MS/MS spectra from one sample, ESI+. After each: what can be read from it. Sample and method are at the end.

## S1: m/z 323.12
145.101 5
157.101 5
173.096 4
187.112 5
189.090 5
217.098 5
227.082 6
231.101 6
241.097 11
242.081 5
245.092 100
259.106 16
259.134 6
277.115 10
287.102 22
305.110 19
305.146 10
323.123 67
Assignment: Probably not a sample metabolite as such: calcium adduct ion, CaC15H24N2OCl+. Observed at 235 s.

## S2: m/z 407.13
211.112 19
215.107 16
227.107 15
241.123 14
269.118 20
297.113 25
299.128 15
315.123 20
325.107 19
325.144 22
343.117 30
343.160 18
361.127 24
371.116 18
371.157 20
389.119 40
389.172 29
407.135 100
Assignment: Probably not a sample metabolite as such: calcium adduct ion, CaC18H27N2O4S+. Observed at 230 s.

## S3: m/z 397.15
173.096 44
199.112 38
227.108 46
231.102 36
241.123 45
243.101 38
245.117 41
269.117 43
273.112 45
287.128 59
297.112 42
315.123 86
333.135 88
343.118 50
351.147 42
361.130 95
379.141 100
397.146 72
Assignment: Unassigned. Observed at 228 s.

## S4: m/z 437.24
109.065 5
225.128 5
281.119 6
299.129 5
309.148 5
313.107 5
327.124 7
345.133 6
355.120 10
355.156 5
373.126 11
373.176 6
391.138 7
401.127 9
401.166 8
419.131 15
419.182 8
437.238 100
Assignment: By mass alone: 109.065 C7H9O+. Observed at 229 s.

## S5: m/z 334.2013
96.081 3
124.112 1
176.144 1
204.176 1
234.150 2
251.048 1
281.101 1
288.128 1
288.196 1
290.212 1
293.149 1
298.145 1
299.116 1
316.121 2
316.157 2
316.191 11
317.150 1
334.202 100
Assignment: By mass alone: 124.112 C8H14N+, 96.081 C6H10N+. Observed at 232 s.

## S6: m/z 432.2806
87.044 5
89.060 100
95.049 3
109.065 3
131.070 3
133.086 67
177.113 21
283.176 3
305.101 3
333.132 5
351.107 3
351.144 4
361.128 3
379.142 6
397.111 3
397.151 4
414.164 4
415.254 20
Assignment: By mass alone: 89.060 C4H9O2+, 87.044 C4H7O2+. Observed at 229 s.

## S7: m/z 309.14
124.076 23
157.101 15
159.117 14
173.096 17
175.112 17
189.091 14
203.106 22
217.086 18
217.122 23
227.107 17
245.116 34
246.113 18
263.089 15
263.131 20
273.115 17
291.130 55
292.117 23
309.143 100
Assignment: By mass alone: 124.076 C7H10NO+. Observed at 230 s.

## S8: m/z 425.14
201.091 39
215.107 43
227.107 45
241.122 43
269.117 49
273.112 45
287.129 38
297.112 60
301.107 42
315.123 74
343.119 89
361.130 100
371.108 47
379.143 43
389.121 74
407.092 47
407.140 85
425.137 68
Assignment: Probably not a sample metabolite as such: calcium adduct ion, CaC15H31NO8S+. A better scan would help confirm this. Observed at 228 s.

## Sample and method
Source given for the study: environmental samples
Instrument: Q Exactive
Run details: extract: PPL solid-phase extraction, methanol elution; latitude and longitude as deposited: 34.85 N, 121.51 W; material: seawater dissolved organic matter; method: C18 reverse phase, positive ESI, Q Exactive
Data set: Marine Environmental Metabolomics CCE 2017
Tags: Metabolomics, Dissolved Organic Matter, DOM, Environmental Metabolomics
